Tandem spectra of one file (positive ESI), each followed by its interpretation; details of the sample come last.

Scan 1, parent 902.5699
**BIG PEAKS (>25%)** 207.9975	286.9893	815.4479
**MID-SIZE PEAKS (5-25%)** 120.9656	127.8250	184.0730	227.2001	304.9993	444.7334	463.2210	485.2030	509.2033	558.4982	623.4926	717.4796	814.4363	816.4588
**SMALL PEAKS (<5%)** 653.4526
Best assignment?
Probably PI 38:5, C47H81O13P, as [M+NH4]+. This ion alone may not settle the call. RT 44.9 min.
Peak assignments: 653.4526 C37H66O7P+; 558.4982 C33H69NO3P+; 227.2001 C14H27O2+; 184.0730 C5H15NO4P+

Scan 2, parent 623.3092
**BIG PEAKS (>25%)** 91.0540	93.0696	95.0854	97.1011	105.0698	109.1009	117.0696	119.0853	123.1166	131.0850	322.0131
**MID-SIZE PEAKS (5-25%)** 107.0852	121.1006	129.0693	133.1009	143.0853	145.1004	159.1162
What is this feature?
Fragments with one fitting formula: 159.1162 C12H15+, 145.1004 C11H13+, 143.0853 C11H11+, 133.1009 C10H13+, 131.0850 C10H11+, 129.0693 C10H9+, 123.1166 C9H15+, 121.1006 C9H13+, 119.0853 C9H11+, 117.0696 C9H9+, 109.1009 C8H13+, 107.0852 C8H11+, 105.0698 C8H9+, 97.1011 C7H13+, 95.0854 C7H11+, 93.0696 C7H9+, 91.0540 C7H7+. Commonly read as 91.0540 (benzyl or tropylium), though other structures fit. Candidate ion formulas, none certain: C38H43N2O6+ (score 0.15, explains 100%). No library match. RT 44.6 min.

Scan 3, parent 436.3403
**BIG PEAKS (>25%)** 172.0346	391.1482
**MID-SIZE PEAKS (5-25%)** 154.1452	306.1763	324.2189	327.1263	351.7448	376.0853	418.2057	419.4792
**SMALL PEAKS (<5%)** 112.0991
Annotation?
Ion formula probably C26H46NO4+. A better scan would help confirm this. Much of the strong signal is not assigned to this ion. RT 44.7 min.

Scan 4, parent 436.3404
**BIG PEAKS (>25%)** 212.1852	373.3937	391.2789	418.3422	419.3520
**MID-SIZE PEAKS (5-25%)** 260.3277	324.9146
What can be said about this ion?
Ion formula probably C26H46NO4+. A better scan would help confirm this. Much of the strong signal is not assigned to this ion. RT 46.9 min.

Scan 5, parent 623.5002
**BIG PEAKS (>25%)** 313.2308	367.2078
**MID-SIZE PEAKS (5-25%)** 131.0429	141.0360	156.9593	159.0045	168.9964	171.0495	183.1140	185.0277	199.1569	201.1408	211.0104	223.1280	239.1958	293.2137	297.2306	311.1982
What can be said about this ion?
Composition C41H67O4+; not identified further. A better scan would help confirm this. Much of the strong signal is not assigned to this ion. RT 46.0 min.

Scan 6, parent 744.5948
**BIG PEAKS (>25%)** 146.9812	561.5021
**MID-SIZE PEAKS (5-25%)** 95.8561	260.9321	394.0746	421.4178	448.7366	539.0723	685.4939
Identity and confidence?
Ion formula probably C42H82NO9+. A better scan would help confirm this. Much of the strong signal is not assigned to this ion. RT 47.1 min.

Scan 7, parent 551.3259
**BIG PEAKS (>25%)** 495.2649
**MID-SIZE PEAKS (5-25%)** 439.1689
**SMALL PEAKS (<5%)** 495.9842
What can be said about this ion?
Ion C34H48O4P+, likely [M+H]+ of C34H47O4P; structure open. A better scan would help confirm this. RT 45.6 min.
Peak assignments: 495.2649 C30H40O4P+ loss of C4H8
Structure candidates for C34H47O4P [M+H]+, most likely first: bis(2,4-ditert-butylphenyl) phenyl phosphate, CC(C)(C)c1ccc(OP(=O)(Oc2ccccc2)Oc2ccc(C(C)(C)C)cc2C(C)(C)C)c(C(C)(C)C)c1, p=44%; not listed, p=56%

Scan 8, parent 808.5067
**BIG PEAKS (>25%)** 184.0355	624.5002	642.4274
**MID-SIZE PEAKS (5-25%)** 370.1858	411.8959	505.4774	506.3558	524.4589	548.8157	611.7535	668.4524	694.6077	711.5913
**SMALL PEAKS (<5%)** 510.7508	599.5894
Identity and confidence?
Ion C44H75NO10P+, likely [M+H]+ of C44H74NO10P; structure open. Class: Glycerophospholipids. A better scan would help confirm this. RT 44.5 min.
Peak assignments: 668.4524 C40H62NO7+; 642.4274 C38H61NO5P+; 505.4774 C37H61+; 370.1858 C18H28NO7+; 184.0355 C8H8O5+•

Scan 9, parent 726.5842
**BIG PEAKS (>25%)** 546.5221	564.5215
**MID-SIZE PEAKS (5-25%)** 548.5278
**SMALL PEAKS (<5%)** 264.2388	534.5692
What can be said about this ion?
A weak lead: HexCer 36:2;O2, C42H79NO8, [M+H]+. RT 46.9 min.
Peak assignments: 546.5221 C36H68NO2+

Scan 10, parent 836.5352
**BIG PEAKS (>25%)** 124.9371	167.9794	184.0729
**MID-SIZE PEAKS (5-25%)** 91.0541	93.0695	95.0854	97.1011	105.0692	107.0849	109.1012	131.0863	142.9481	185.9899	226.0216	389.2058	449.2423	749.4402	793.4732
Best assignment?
Composition C46H79NO10P+; not identified further. A better scan would help confirm this. RT 46.8 min.

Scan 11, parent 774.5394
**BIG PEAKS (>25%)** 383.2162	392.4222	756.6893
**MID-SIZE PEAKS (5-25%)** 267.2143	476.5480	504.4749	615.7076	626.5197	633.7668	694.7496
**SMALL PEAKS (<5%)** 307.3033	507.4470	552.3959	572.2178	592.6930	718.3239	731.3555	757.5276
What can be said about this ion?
Composition C45H77NO7P+; not identified further. A better scan would help confirm this. RT 46.9 min.

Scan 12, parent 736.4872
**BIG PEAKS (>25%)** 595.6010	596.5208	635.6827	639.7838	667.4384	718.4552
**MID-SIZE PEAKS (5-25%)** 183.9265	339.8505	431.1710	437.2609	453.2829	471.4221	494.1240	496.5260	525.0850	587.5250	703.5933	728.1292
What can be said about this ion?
Composition C41H71NO8P+; not identified further. A better scan would help confirm this. RT 47.0 min.

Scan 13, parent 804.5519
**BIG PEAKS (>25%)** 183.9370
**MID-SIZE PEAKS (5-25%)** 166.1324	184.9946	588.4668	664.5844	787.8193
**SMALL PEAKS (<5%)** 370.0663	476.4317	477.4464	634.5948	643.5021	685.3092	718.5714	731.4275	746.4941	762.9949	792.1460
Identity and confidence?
Ion formula probably C46H79NO8P+. A better scan would help confirm this. Much of the strong signal is not assigned to this ion. RT 45.8 min.

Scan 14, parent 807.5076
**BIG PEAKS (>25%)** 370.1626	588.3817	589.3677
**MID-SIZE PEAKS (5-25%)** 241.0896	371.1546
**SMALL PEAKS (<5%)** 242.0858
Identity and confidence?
Ion formula probably C48H69N3NaO6+. The selected precursor is its M+1 isotope peak. RT 44.2 min.

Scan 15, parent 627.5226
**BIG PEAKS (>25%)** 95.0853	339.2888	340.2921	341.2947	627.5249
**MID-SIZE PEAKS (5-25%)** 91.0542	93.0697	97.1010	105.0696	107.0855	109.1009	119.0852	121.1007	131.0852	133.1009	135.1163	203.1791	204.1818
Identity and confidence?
Fragments with one fitting formula: 135.1163 C10H15+, 133.1009 C10H13+, 131.0852 C10H11+, 121.1007 C9H13+, 119.0852 C9H11+, 109.1009 C8H13+, 107.0855 C8H11+, 105.0696 C8H9+, 97.1010 C7H13+, 95.0853 C7H11+, 93.0697 C7H9+, 91.0542 C7H7+. Commonly read as 91.0542 (benzyl or tropylium), though other structures fit. No formula scored well. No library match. RT 45.2 min.

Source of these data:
Sample origin: Mus musculus
Mass spectrometer: LTQ Orbitrap Velos
Preparation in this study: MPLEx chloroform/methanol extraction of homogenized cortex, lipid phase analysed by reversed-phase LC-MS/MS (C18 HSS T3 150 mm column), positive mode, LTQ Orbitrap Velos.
Time: 1 days
Method: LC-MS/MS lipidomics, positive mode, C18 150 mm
Extract: MPLEx chloroform/methanol, lipid phase
Treatment: wild-type West Nile virus
Strain: C57BL/6J
Material: brain cortex
Study: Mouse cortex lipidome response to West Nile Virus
